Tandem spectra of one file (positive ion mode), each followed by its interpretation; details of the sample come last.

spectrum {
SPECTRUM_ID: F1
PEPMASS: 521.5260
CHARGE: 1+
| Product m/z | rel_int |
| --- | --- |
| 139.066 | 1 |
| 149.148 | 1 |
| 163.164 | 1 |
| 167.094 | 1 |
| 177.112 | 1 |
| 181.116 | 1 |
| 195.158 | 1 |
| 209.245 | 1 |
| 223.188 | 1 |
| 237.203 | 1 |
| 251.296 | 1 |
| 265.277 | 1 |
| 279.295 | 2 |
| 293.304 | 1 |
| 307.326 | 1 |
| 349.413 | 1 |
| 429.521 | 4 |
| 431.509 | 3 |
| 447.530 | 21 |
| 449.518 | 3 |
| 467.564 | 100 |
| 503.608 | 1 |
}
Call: Reads as inorganic or metal-containing ion. A better scan would help confirm this. Retention time: 4005 s.

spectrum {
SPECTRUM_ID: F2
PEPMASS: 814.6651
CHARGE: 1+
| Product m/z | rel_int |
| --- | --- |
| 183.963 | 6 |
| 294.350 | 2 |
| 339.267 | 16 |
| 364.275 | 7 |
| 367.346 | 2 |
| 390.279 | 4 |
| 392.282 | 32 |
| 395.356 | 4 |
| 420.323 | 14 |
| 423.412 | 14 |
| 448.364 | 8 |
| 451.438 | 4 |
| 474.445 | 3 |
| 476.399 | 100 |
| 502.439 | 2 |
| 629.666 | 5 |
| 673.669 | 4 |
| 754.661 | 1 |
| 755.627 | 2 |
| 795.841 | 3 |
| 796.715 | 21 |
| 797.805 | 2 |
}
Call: Composition C47H93NO7P+; not identified further. Likely class: Glycerophospholipids. A better scan would help confirm this. Retention time: 4025 s.

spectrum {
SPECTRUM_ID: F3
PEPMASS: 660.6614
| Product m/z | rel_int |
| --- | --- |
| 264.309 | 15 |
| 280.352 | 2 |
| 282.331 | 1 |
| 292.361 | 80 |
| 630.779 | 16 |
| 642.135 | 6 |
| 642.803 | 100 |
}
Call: Composition C44H86NO2+; not identified further. A better scan would help confirm this. Retention time: 4023 s.

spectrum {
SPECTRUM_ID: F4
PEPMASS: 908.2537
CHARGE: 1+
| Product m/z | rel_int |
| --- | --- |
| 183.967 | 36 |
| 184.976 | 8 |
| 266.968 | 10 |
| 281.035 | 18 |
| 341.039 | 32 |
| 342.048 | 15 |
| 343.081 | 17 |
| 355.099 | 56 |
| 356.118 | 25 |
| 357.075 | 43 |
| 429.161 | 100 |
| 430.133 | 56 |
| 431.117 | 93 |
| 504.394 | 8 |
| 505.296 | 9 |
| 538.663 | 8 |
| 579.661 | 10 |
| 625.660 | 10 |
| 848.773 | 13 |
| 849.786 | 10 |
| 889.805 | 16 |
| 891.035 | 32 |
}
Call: Reads as siloxane background ion. A better scan would help confirm this. Retention time: 3994 s.

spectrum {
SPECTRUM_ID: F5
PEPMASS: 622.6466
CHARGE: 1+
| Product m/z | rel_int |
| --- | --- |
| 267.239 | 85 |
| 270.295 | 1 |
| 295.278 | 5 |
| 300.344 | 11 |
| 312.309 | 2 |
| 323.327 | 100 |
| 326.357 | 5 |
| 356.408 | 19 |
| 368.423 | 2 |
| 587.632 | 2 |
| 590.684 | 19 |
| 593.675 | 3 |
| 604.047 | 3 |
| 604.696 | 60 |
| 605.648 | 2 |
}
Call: Best ion formula, uncertain: C41H84NO2+. A better scan would help confirm this. Much of the strong signal is not assigned to this ion. Retention time: 4043 s.

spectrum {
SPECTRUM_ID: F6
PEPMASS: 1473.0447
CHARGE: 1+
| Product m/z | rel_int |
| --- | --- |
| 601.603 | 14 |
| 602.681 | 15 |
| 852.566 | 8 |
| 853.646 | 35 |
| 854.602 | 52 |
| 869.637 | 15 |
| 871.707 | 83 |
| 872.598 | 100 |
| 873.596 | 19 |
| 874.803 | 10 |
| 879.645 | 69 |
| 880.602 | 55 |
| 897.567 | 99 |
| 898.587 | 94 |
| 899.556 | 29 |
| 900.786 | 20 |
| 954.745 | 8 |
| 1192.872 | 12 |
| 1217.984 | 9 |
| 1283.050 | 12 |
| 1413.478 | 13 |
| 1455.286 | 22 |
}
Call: Best ion formula, uncertain: C81H152NO17P2+. Much of the strong signal is not assigned to this ion. Retention time: 4021 s.

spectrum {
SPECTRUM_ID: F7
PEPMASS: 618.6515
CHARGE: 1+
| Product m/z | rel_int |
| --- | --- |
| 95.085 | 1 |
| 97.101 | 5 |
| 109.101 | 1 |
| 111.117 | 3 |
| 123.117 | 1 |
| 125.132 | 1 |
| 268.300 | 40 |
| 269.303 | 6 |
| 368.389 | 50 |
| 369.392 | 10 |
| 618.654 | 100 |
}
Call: Peaks explained: 368.389 C24H50NO+, 268.300 C18H38N+, 111.117 C8H15+, 97.101 C7H13+. C42H84NO+; most likely C42H83NO as [M+H]+. No structure assigned. Retention time: 4027 s.
Ranked candidates for C42H83NO [M+H]+: N-[(Z)-octadec-9-enyl]tetracosanamide, CCCCCCCCC=CCCCCCCCCNC(=O)CCCCCCCCCCCCCCCCCCCCCCC, p=50%; not listed, p=50%

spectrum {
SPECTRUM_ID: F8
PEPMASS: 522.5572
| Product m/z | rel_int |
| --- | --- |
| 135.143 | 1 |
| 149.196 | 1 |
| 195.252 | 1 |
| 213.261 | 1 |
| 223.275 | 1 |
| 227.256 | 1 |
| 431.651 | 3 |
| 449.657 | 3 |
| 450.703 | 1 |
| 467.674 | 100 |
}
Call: Reads as inorganic or metal-containing ion. Retention time: 4000 s.

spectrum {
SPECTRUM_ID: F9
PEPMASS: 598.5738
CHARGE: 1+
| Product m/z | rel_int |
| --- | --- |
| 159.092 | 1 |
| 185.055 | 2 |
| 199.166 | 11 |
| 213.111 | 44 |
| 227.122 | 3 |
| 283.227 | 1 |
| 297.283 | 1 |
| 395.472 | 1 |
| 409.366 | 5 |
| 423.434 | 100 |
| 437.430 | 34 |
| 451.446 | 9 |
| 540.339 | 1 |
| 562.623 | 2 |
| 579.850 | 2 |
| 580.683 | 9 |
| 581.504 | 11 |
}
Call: Best ion formula, uncertain: C37H76NO4+. A better scan would help confirm this. Much of the strong signal is not assigned to this ion. Retention time: 4045 s.

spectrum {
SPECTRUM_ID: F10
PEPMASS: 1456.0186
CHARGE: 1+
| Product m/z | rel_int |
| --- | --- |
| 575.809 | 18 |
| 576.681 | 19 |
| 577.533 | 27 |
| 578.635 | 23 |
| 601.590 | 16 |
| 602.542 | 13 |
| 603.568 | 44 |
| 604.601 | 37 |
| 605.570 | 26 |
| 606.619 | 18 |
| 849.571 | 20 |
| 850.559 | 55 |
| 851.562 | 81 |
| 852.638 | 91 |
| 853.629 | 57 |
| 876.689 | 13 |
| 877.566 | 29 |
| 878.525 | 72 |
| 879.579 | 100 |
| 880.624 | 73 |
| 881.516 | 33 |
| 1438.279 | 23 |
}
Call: Best ion formula, uncertain: C81H149O17P2+. This ion alone may not settle the call. Much of the strong signal is not assigned to this ion. Retention time: 4027 s.

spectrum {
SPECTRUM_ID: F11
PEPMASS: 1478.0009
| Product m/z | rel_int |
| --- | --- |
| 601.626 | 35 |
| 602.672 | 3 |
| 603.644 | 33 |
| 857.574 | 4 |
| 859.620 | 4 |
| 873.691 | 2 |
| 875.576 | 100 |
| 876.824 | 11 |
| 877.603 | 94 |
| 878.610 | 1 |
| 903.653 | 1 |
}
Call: Best ion formula, uncertain: C81H148NaO17P2+. A better scan would help confirm this. Much of the strong signal is not assigned to this ion. Retention time: 4036 s.

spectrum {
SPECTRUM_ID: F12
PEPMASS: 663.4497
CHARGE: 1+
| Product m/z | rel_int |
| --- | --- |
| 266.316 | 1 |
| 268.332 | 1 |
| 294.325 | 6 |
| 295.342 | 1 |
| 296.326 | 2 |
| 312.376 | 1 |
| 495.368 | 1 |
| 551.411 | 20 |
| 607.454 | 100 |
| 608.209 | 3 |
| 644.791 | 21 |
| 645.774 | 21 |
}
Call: Best ion formula, uncertain: C42H64O4P+. A better scan would help confirm this. Much of the strong signal is not assigned to this ion. Retention time: 4030 s.

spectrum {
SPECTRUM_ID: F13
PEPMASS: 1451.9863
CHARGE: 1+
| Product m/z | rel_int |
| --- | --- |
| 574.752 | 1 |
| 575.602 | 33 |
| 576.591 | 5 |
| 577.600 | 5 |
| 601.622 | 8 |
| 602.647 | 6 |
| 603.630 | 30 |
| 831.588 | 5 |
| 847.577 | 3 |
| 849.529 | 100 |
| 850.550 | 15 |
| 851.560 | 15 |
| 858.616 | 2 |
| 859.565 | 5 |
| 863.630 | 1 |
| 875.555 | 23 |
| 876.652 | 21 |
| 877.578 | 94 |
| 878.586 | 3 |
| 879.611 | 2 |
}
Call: Best ion formula, uncertain: C79H146NaO17P2+. A better scan would help confirm this. Much of the strong signal is not assigned to this ion. Retention time: 4017 s.

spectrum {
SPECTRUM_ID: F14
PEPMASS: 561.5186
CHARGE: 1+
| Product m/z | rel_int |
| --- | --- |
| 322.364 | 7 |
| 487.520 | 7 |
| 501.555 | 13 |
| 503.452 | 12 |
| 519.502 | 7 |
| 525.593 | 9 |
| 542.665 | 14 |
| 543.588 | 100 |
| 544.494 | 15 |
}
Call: Reads as inorganic or metal-containing ion. Retention time: 4007 s.

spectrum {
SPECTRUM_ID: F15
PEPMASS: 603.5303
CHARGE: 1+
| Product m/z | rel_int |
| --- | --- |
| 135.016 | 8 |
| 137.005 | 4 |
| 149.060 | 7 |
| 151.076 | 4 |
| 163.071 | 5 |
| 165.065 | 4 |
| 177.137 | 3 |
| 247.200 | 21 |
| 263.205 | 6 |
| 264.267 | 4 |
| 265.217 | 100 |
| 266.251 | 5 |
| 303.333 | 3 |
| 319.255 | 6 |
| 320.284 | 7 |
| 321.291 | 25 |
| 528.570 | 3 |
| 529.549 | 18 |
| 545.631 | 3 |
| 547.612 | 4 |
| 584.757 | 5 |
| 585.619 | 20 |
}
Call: Fragments: 265.217 C17H29O2+, 149.060 C9H9O2+. Best ion formula, uncertain: C39H71O4+. Retention time: 4033 s.

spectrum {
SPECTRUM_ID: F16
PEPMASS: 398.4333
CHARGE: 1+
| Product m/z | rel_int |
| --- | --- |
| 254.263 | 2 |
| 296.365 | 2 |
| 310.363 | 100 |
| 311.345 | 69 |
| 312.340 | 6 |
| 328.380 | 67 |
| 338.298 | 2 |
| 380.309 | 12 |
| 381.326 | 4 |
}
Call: Composition C26H56NO+; not identified further. A better scan would help confirm this. Much of the strong signal is not assigned to this ion. Retention time: 3989 s.

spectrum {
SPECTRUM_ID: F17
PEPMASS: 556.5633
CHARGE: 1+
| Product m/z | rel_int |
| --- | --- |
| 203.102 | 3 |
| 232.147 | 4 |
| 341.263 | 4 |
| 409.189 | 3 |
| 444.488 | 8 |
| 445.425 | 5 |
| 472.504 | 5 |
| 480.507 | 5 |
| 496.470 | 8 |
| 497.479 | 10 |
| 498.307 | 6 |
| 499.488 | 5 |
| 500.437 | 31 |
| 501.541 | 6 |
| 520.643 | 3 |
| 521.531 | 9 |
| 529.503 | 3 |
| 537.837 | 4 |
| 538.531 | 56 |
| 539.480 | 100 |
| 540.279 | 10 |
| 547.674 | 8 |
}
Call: Best ion formula, uncertain: C35H74NO3+. A better scan would help confirm this. Retention time: 4006 s.

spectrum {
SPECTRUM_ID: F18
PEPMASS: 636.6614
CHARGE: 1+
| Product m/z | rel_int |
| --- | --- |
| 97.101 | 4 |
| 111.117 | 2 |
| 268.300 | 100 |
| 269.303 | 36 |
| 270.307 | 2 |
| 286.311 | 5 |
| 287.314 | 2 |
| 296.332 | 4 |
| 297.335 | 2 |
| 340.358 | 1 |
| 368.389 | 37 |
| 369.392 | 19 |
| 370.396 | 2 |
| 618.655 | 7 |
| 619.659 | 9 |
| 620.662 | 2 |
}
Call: Tentatively N-[(2S,3R)-3-hydroxyoctadecan-2-yl]tetracosanamide, CCCCCCCCCCCCCCCCCCCCCCCC(=O)NC(C)C(O)CCCCCCCCCCCCCCC or a related isomer (C42H85NO2, [M+H]+). A better scan would help confirm this. Retention time: 4018 s.
Ranked candidates for C42H85NO2 [M+H]+: N-[(2S,3R)-3-hydroxyoctadecan-2-yl]tetracosanamide, CCCCCCCCCCCCCCCCCCCCCCCC(=O)NC(C)C(O)CCCCCCCCCCCCCCC, p=52%; N-(1-hydroxyoctadecan-2-yl)tetracosanamide, CCCCCCCCCCCCCCCCCCCCCCCC(=O)NC(CO)CCCCCCCCCCCCCCCC, p=7%; not listed, p=41%

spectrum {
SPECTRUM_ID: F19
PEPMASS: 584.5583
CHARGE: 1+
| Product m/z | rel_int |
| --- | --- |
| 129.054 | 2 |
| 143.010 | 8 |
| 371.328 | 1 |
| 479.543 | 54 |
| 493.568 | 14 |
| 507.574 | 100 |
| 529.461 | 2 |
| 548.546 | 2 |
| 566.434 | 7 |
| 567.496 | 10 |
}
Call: Best ion formula, uncertain: C36H74NO4+. Retention time: 4037 s.

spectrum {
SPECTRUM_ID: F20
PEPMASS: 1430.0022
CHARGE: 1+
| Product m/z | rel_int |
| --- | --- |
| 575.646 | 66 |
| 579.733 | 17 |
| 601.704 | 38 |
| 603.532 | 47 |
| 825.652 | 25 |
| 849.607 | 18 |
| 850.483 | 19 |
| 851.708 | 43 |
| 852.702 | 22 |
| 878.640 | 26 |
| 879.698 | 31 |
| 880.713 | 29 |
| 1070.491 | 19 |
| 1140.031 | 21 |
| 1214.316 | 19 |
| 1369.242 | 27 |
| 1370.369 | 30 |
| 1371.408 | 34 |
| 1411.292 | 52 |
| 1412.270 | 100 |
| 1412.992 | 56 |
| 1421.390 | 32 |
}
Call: Best ion formula, uncertain: C79H147O17P2+. This ion alone may not settle the call. Much of the strong signal is not assigned to this ion. Retention time: 4016 s.

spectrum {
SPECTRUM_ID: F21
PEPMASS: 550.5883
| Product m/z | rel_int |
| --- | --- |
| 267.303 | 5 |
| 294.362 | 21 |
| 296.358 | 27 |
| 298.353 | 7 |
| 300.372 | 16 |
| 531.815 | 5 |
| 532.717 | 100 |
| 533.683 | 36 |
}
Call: Composition C37H76NO+; not identified further. A better scan would help confirm this. Retention time: 4039 s.

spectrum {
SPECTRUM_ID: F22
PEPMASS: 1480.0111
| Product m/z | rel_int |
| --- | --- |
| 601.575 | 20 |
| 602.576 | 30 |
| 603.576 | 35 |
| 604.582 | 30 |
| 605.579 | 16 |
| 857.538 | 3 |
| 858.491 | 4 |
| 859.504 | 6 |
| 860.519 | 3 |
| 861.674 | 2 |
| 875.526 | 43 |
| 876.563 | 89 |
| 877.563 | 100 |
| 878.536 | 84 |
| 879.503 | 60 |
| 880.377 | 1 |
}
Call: Best ion formula, uncertain: C81H148NaO17P2+. The selected precursor is its M+2 isotope peak. Retention time: 4018 s.

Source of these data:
Sample origin: Homo sapiens
Mass spectrometer: LTQ Orbitrap Velos
Method: lipidomics, positive mode
Material: Calu-3 2B4 cells
Treatment: MERS-CoV delta16 mutant infection
Time: 18 hours
Title: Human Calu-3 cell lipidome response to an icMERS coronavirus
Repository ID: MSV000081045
